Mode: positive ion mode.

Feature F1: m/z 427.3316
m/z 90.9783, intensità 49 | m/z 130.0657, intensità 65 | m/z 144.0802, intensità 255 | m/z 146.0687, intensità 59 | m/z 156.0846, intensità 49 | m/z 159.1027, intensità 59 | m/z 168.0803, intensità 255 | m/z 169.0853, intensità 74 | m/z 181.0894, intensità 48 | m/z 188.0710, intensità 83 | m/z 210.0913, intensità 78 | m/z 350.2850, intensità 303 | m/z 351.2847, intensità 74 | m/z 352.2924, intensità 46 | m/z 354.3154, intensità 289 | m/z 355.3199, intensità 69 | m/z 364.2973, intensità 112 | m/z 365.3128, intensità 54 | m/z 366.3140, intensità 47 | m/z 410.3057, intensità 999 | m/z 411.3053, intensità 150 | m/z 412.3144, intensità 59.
Ion formula probably C27H43N2O2+. A better scan would help confirm this. RT = 386 s.
Fragment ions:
130.0657 = C9H8N+
188.0710 = C11H10NO2+
350.2850 = C25H36N+ (loss of C2H7NO2)
410.3057 = C27H40NO2+ (loss of NH3)
411.3053 = C26H39N2O2+ (loss of CH4)

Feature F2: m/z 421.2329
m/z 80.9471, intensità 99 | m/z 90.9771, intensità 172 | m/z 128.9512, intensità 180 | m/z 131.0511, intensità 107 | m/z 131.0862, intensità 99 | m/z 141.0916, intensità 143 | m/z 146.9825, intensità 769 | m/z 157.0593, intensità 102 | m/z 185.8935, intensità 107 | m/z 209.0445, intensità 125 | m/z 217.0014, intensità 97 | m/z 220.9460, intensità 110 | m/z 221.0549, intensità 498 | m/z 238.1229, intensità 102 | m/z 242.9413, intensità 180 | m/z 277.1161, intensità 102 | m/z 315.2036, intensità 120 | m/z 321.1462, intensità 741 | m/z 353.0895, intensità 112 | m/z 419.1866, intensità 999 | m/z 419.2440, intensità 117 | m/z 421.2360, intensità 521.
Ion formula C18H39NaO7P+; adduct and structure open. RT = 388 s

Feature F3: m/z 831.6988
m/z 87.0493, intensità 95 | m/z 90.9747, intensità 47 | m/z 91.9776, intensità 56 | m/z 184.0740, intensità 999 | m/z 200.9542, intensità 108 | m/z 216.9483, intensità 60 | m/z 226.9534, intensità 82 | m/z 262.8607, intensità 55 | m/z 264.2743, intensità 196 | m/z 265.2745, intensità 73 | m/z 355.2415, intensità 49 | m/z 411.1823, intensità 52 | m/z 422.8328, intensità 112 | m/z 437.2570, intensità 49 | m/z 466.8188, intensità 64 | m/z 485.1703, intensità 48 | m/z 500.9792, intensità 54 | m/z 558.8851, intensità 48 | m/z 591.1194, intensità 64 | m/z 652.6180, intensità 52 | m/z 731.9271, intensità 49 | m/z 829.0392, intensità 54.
Tentatively the lipid SM 42:1;O3 (C47H95N2O7P, [M+H]+). A better scan would help confirm this. RT = 391 s.
Fragment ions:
184.0740 = C5H15NO4P+

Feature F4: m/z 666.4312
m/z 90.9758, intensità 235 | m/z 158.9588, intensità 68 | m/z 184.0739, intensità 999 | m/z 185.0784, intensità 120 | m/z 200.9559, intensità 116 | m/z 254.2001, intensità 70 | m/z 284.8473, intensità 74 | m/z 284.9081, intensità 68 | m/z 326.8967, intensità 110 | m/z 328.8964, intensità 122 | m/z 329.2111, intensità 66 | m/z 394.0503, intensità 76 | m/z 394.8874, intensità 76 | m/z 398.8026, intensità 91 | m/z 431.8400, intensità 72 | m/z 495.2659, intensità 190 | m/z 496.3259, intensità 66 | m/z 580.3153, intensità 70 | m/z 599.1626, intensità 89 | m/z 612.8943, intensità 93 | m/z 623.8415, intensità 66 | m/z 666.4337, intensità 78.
Ion C33H65NO10P+, likely [M+H]+ of C33H64NO10P; structure open. Class: Glycerophospholipids. A better scan would help confirm this. RT = 395 s.
Fragment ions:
184.0739 = C5H15NO4P+
329.2111 = C14H34O6P+
666.4337 = precursor

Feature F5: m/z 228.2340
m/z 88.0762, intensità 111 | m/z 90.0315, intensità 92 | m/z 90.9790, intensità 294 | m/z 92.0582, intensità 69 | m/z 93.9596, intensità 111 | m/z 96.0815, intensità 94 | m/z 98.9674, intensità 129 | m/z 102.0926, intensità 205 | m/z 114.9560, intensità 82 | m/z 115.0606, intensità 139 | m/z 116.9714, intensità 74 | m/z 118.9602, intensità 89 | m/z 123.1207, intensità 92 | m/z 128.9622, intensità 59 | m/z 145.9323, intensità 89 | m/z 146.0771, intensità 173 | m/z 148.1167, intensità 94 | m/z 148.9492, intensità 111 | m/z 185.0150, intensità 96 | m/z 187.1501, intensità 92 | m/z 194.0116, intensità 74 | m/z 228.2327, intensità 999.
Fragments with one fitting formula: 102.0926 C5H12NO+, 88.0762 C4H10NO+. No formula scored well. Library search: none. RT = 396 s

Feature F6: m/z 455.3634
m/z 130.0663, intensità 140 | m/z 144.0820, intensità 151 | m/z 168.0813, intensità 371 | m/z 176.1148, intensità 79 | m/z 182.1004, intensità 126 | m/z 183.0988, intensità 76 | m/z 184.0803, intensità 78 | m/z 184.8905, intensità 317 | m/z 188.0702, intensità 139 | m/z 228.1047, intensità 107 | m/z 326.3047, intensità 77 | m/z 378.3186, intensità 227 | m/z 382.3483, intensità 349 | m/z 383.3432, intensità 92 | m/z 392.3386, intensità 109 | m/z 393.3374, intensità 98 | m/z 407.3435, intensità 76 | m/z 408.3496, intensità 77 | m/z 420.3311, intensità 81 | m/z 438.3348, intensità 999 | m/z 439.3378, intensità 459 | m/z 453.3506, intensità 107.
Ion formula probably C29H47N2O2+. RT = 398 s

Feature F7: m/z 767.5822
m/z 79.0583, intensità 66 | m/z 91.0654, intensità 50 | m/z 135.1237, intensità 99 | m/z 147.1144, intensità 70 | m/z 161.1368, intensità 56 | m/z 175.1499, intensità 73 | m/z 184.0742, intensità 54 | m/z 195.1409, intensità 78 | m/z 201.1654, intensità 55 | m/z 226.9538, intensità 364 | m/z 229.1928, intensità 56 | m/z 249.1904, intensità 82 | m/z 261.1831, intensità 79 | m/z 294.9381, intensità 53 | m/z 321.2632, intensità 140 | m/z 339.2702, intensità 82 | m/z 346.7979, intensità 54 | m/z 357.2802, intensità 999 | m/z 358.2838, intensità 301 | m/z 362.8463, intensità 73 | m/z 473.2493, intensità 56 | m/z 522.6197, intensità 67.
[M+H]+ of C48H78O7; a weak lead is CC(CCC(=O)OC1CCC2(C)C(CCC3C2CC(O)C2(C)C(C(C)CCC(=O)O)CCC32)C1)C1CCC2C3CCC4CC(O)CCC4(C)C3CC(O)C12C or something close to it. Class: Steroids and steroid derivatives. RT = 399 s.
Fragment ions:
175.1499 = C13H19+
201.1654 = C15H21+
339.2702 = C24H35O+
357.2802 = C24H37O2+

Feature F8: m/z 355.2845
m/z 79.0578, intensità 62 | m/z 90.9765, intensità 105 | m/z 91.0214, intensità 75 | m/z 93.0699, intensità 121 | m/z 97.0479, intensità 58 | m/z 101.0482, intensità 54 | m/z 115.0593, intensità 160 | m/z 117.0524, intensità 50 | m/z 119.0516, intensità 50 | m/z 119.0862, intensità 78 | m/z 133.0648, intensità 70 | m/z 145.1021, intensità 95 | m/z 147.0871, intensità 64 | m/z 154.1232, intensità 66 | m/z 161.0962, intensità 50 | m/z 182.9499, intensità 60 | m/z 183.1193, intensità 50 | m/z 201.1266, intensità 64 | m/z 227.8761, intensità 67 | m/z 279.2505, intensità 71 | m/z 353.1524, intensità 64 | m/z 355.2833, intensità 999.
Fragments with one fitting formula: 145.1021 C11H13+, 119.0862 C9H11+, 93.0699 C7H9+. No formula scored well. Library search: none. RT = 402 s

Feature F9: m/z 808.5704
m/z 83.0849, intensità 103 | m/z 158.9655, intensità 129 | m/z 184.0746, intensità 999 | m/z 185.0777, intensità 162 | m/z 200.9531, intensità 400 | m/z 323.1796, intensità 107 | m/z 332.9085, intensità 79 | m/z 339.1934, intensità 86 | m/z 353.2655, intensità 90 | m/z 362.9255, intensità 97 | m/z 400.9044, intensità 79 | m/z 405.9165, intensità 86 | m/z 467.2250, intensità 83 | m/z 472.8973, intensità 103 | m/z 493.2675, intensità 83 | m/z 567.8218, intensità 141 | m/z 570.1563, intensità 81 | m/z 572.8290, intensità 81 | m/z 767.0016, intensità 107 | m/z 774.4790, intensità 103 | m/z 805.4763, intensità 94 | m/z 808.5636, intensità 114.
Ion C42H83NO11P+, likely [M+H]+ of C42H82NO11P; structure open. RT = 408 s

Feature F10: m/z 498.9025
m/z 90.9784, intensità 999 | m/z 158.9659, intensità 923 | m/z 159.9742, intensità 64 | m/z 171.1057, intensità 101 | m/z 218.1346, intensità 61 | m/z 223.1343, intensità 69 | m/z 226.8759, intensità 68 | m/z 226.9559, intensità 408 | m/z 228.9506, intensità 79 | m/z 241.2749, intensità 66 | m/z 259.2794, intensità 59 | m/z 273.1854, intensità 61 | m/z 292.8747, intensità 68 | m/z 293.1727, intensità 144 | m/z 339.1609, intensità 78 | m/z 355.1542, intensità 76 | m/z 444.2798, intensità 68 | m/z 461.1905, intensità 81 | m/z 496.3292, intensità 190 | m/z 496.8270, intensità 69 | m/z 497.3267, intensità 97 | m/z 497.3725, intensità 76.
Reads as inorganic or metal-containing ion. A better scan would help confirm this. RT = 409 s

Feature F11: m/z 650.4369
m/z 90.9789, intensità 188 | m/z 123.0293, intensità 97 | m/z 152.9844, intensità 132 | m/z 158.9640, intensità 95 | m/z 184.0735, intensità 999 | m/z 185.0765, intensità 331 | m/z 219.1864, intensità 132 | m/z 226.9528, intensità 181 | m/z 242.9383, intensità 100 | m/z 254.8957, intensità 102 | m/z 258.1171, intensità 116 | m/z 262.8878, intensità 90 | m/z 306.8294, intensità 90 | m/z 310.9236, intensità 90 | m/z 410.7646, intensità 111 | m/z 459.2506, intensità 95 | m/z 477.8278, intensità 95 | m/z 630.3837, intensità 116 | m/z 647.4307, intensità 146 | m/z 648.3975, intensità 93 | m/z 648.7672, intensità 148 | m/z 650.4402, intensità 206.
Tentatively the lipid PC 25:1;O (C33H64NO9P, [M+H]+). Much of the strong signal is not assigned to this ion. RT = 409 s

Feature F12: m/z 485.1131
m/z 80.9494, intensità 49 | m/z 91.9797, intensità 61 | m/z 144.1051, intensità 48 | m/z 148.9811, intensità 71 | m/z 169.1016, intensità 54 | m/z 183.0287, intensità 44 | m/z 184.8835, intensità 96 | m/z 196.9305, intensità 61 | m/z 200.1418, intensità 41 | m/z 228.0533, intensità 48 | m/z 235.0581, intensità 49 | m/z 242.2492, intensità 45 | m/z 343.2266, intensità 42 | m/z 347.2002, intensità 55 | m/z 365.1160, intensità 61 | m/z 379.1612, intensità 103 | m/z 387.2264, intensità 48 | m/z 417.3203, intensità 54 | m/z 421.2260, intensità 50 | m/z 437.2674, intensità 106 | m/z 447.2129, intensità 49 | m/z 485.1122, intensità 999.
Ion formula C23H21F3N2NaO3S+; adduct and structure open. Another ion of the same compound would help confirm this. RT = 410 s

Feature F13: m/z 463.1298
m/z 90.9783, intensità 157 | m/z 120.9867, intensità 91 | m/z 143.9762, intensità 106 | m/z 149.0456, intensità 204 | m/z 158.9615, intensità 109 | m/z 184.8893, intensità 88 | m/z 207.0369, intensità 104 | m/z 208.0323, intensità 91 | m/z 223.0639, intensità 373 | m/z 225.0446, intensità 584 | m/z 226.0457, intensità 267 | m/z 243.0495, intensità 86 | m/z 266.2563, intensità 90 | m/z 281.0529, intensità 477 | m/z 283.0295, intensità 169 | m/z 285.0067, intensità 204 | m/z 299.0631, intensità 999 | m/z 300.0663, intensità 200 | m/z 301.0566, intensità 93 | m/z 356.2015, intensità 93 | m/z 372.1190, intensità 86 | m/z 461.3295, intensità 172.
No formula scored well. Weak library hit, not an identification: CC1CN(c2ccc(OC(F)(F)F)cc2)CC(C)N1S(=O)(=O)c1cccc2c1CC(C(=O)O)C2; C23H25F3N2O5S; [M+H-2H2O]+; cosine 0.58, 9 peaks. RT = 410 s

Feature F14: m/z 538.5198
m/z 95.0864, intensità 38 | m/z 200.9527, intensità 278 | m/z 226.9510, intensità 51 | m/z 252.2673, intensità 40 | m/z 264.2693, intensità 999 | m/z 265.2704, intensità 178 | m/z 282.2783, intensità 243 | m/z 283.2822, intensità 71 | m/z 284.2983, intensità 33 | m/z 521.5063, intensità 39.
Likely the lipid Cer 34:1;O2 (C34H67NO3, [M+H]+). RT = 411 s.
Fragment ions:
264.2693 = C18H34N+

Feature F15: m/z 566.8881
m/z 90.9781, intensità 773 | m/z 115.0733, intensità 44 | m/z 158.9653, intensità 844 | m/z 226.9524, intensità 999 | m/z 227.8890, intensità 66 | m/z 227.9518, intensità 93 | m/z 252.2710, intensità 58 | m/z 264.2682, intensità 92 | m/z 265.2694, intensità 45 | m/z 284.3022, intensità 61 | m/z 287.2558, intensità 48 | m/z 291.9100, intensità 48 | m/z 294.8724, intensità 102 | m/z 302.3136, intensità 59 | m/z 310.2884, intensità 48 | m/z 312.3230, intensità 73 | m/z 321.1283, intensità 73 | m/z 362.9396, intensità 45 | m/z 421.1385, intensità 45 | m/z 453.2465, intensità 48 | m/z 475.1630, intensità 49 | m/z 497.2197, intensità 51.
Reads as inorganic or metal-containing ion. RT = 413 s

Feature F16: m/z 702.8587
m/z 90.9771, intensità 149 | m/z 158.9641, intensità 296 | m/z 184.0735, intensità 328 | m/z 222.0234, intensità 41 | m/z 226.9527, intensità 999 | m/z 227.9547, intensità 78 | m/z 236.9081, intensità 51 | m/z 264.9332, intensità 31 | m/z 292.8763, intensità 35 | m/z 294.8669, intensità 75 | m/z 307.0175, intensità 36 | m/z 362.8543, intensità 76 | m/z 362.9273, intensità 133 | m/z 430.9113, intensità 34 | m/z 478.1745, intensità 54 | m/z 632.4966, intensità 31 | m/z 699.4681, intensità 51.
Reads as salt cluster ion (C7H14O21P2Na9+). A better scan would help confirm this. RT = 413 s

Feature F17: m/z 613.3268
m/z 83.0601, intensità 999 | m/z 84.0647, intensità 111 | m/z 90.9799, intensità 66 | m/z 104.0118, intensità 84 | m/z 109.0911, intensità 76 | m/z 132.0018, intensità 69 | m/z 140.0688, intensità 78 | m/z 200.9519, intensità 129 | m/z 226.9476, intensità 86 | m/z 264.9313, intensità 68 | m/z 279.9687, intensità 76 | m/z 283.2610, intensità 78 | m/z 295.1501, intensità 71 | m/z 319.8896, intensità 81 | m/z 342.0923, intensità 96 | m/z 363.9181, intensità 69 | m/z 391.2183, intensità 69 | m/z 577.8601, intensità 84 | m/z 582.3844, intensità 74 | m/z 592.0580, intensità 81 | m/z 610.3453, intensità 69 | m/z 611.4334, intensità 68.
Ion formula probably C34H37N12+. A better scan would help confirm this. RT = 415 s.
Fragment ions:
83.0601 = C4H7N2+
295.1501 = C23H19+

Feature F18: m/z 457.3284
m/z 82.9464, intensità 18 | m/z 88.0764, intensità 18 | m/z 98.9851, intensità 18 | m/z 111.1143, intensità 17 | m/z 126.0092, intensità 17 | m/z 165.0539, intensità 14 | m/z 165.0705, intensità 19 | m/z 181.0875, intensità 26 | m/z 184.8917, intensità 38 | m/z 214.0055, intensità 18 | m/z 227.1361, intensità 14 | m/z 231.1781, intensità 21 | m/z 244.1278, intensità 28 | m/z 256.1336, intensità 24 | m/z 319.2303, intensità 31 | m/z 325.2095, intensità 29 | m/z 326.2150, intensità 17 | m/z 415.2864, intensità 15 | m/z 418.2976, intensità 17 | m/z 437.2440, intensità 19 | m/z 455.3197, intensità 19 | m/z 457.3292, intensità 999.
Ion formula probably C27H46NaO4+. Another ion of the same compound would help confirm this. RT = 416 s

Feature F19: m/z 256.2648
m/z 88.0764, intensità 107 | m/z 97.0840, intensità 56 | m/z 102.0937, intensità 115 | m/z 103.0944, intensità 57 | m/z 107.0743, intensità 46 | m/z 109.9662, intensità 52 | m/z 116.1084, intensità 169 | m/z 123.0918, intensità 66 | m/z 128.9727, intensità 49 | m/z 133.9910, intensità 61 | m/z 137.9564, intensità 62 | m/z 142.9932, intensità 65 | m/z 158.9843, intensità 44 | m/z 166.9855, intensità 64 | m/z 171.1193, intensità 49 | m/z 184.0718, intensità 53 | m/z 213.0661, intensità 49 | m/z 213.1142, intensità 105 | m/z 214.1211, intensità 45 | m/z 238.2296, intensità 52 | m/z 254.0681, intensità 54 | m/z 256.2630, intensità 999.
Fragments with one fitting formula: 116.1084 C6H14NO+, 88.0764 C4H10NO+. No formula scored well. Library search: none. RT = 416 s

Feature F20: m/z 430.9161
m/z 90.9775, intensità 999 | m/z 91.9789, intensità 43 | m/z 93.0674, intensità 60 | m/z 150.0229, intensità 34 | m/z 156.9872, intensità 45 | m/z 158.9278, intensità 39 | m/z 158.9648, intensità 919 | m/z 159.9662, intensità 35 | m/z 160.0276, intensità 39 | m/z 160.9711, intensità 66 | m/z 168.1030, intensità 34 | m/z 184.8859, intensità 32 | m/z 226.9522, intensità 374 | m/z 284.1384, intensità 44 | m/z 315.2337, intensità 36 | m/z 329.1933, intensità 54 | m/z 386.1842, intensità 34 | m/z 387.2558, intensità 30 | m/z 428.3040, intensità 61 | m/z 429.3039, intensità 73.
Reads as salt cluster ion (C6H6O12Na7+). RT = 418 s

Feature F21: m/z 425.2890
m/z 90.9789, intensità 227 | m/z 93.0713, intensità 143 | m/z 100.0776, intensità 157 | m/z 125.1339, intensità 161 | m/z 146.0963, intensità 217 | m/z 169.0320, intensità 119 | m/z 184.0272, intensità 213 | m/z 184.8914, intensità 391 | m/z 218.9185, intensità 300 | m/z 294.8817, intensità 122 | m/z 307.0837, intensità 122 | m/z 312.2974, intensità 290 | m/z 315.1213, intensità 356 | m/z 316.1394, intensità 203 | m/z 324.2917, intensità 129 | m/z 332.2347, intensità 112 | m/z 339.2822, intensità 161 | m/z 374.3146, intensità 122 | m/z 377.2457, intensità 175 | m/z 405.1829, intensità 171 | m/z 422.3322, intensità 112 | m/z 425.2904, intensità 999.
Ion formula probably C22H42NaO6+. A better scan would help confirm this. Much of the strong signal is not assigned to this ion. RT = 419 s

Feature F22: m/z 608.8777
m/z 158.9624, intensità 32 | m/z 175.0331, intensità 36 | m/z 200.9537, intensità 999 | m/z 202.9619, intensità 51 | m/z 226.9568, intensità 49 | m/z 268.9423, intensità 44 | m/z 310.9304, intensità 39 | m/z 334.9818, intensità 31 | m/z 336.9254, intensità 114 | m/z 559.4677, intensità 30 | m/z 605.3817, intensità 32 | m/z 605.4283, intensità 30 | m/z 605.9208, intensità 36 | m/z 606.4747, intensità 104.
Reads as inorganic or metal-containing ion. A better scan would help confirm this. RT = 419 s

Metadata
Source given for the study: multiple bacteria species
Instrument: maXis
This injection: strain: Collinsella sp. 4_8_47FAA; time: 72 h anaerobic incubation; medium: fecal culture medium with bile salts; method: polar C18 reverse phase, positive ESI, maXis Q-ToF; extract: methanol; material: bacterial culture
Title: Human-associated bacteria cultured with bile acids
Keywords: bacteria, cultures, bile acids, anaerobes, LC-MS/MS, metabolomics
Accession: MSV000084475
